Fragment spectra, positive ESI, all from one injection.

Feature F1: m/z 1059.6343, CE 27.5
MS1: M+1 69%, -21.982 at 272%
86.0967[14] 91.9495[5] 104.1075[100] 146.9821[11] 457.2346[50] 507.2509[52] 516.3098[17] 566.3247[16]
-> By mass alone: 104.1075 C5H14NO+, 86.0967 C5H12N+. RT 2.6 min.

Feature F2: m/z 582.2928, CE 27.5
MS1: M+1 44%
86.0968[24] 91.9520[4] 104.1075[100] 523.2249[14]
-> By mass alone: 104.1075 C5H14NO+, 86.0968 C5H12N+. RT 2.6 min.

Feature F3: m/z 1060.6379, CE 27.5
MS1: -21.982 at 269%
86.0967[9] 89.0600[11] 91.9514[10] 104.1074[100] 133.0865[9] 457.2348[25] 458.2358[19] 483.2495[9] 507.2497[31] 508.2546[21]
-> By mass alone: 104.1074 C5H14NO+, 89.0600 C4H9O2+, 86.0967 C5H12N+. RT 2.6 min.

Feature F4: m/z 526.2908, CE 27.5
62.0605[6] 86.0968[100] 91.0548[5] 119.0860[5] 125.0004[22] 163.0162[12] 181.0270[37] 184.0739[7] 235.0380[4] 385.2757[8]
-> Ion formula probably C27H45NO7P+. Confidence 0.78. The spectrum may be mixed. RT 2.6 min.

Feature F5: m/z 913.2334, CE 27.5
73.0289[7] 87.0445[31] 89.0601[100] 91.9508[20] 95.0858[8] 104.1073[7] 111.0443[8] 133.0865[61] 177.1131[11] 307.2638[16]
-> By mass alone: 104.1073 C5H14NO+, 95.0858 C7H11+, 89.0601 C4H9O2+, 87.0445 C4H7O2+, 73.0289 C3H5O2+. RT 2.6 min.

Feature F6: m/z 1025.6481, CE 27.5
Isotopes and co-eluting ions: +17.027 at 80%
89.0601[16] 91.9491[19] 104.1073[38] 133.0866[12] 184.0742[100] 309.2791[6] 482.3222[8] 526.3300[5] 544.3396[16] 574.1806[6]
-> By mass alone: 104.1073 C5H14NO+, 89.0601 C4H9O2+. RT 2.6 min.

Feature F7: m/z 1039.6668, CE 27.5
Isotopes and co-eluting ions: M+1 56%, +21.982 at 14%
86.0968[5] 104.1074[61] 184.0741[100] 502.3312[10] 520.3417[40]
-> Ion formula probably C52H101N2O14P2+. Likely class: Glycerophospholipids. Confidence 0.84. RT 2.6 min.

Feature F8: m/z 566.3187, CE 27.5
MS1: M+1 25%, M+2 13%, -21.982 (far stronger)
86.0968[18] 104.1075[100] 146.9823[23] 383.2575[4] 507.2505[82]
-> A weak lead: LPC 20:4, C28H50NO7P, [M+Na]+. Confidence 0.54. RT 2.6 min.

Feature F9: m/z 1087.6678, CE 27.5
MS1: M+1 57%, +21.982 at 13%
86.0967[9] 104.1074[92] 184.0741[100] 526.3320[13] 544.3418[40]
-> Ion formula probably C56H101N2O14P2+. Confidence 0.59. RT 2.6 min.

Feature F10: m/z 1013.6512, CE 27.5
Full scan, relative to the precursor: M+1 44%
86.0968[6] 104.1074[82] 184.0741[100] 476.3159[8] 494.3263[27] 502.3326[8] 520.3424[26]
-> By mass alone: 104.1074 C5H14NO+, 86.0968 C5H12N+. RT 2.6 min.

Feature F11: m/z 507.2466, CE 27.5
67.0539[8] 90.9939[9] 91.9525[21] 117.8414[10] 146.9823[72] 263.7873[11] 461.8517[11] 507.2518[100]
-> Ion formula probably C25H41NaO7P+. Another ion of the same compound would help confirm this. Confidence 0.77. RT 2.6 min.

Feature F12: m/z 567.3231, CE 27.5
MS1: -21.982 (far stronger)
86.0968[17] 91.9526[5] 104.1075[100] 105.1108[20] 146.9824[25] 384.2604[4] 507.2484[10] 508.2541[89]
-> Losses from the precursor: C3H9N to 508.2541. By mass alone: 104.1075 C5H14NO+, 86.0968 C5H12N+. RT 2.6 min.

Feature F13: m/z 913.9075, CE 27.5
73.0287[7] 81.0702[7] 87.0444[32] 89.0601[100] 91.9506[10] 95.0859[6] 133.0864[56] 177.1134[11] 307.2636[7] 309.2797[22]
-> By mass alone: 95.0859 C7H11+, 89.0601 C4H9O2+, 87.0444 C4H7O2+, 81.0702 C6H9+, 73.0287 C3H5O2+. RT 2.6 min.

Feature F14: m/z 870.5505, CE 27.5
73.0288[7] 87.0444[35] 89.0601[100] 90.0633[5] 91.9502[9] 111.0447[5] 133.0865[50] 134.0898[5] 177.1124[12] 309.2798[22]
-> By mass alone: 89.0601 C4H9O2+, 87.0444 C4H7O2+, 73.0288 C3H5O2+. The spectrum may be mixed. RT 2.6 min.

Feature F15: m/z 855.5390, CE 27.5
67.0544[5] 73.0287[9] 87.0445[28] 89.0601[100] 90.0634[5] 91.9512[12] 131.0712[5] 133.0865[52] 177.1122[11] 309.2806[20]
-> By mass alone: 131.0712 C6H11O3+, 89.0601 C4H9O2+, 87.0445 C4H7O2+, 73.0287 C3H5O2+. RT 2.6 min.

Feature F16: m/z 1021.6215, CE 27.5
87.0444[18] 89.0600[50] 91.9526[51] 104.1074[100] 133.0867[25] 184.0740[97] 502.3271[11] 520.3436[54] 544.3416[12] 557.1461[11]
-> By mass alone: 104.1074 C5H14NO+, 89.0600 C4H9O2+, 87.0444 C4H7O2+. RT 2.6 min.

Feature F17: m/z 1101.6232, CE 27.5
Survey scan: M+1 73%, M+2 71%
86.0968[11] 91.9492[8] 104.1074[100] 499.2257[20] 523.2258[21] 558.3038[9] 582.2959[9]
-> By mass alone: 104.1074 C5H14NO+, 86.0968 C5H12N+. RT 2.6 min.

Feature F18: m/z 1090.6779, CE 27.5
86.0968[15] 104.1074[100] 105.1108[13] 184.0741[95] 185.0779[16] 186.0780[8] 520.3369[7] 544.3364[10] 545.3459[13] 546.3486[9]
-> By mass alone: 104.1074 C5H14NO+, 86.0968 C5H12N+. The spectrum may be mixed. RT 2.6 min.

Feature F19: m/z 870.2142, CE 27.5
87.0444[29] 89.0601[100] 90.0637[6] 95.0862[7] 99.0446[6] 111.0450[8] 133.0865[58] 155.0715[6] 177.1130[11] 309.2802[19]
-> By mass alone: 155.0715 C8H11O3+, 111.0450 C6H7O2+, 95.0862 C7H11+, 89.0601 C4H9O2+, 87.0444 C4H7O2+. The spectrum may be mixed. RT 2.6 min.

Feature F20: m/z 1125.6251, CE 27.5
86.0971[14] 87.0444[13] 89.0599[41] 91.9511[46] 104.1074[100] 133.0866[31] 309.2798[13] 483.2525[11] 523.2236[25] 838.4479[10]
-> By mass alone: 104.1074 C5H14NO+, 89.0599 C4H9O2+, 87.0444 C4H7O2+, 86.0971 C5H12N+. RT 2.6 min.

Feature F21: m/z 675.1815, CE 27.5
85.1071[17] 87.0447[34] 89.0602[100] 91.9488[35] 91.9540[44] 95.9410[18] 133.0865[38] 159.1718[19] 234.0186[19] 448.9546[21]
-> By mass alone: 89.0602 C4H9O2+, 87.0447 C4H7O2+. RT 2.6 min.

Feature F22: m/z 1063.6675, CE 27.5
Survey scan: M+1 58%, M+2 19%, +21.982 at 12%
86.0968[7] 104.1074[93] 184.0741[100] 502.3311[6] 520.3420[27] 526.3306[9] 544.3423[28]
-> By mass alone: 104.1074 C5H14NO+, 86.0968 C5H12N+. RT 2.7 min.

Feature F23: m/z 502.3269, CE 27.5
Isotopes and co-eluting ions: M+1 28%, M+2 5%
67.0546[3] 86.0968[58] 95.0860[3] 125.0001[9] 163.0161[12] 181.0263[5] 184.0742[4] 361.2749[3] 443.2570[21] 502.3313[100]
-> Losses from the precursor: C3H9N to 443.2570. C26H49NO6P+; most likely C26H48NO6P as [M+H]+. No structure assigned. Likely class: Glycerophospholipids. Confidence 0.71. RT 2.7 min.

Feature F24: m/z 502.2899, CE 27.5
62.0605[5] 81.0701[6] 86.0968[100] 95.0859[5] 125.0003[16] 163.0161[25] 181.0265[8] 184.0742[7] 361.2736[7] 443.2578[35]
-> Ion formula probably C25H45NO7P+. Confidence 0.80. The spectrum may be mixed. RT 2.7 min.

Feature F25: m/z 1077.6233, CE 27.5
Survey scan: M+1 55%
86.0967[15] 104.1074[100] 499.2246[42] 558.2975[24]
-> By mass alone: 104.1074 C5H14NO+, 86.0967 C5H12N+. RT 2.7 min.

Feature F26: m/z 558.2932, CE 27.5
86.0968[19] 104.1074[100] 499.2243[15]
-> Losses from the precursor: C3H9N to 499.2243. A weak lead: LPC 18:2, C26H50NO7P, [M+K]+. Confidence 0.58. RT 2.7 min.

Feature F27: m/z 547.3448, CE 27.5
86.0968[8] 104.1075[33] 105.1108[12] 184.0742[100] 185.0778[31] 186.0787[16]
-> By mass alone: 104.1075 C5H14NO+, 86.0968 C5H12N+. RT 2.7 min.

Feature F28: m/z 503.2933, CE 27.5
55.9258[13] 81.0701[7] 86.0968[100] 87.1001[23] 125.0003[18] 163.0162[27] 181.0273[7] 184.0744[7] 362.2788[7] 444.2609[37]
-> Ion formula probably C25H45NO7P+. What was isolated is the M+1 isotope of that ion. Confidence 0.58. The spectrum may be mixed. RT 2.7 min.

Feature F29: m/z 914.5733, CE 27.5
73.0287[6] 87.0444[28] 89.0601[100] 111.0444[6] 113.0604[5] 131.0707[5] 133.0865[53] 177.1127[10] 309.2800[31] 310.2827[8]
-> By mass alone: 89.0601 C4H9O2+, 87.0444 C4H7O2+, 73.0287 C3H5O2+. The spectrum may be mixed. RT 2.7 min.

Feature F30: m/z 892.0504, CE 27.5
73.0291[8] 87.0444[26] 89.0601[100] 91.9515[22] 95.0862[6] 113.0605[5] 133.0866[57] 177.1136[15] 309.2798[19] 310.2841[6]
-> By mass alone: 95.0862 C7H11+, 89.0601 C4H9O2+, 87.0444 C4H7O2+, 73.0291 C3H5O2+. RT 2.8 min.

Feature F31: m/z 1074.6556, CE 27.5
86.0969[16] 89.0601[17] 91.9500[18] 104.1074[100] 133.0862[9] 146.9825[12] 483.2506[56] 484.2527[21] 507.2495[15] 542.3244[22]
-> By mass alone: 104.1074 C5H14NO+, 89.0601 C4H9O2+, 86.0969 C5H12N+. RT 2.8 min.

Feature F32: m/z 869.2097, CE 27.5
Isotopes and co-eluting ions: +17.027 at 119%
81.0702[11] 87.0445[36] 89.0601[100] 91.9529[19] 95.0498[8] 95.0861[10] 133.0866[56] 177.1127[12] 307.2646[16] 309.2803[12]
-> By mass alone: 95.0861 C7H11+, 89.0601 C4H9O2+, 87.0445 C4H7O2+, 81.0702 C6H9+. RT 2.8 min.

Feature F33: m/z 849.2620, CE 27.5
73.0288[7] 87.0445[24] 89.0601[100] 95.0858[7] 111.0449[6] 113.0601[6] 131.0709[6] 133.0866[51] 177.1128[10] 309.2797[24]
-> By mass alone: 111.0449 C6H7O2+, 95.0858 C7H11+, 89.0601 C4H9O2+, 87.0445 C4H7O2+, 73.0288 C3H5O2+. The spectrum may be mixed. RT 2.8 min.

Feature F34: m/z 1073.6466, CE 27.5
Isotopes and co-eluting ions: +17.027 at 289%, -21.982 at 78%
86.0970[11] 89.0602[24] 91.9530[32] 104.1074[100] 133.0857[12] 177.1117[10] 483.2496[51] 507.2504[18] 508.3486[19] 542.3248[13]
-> By mass alone: 104.1074 C5H14NO+, 89.0602 C4H9O2+, 86.0970 C5H12N+. RT 2.8 min.

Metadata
Mass spectrometer: Thermo Q Exactive Orbitrap
Study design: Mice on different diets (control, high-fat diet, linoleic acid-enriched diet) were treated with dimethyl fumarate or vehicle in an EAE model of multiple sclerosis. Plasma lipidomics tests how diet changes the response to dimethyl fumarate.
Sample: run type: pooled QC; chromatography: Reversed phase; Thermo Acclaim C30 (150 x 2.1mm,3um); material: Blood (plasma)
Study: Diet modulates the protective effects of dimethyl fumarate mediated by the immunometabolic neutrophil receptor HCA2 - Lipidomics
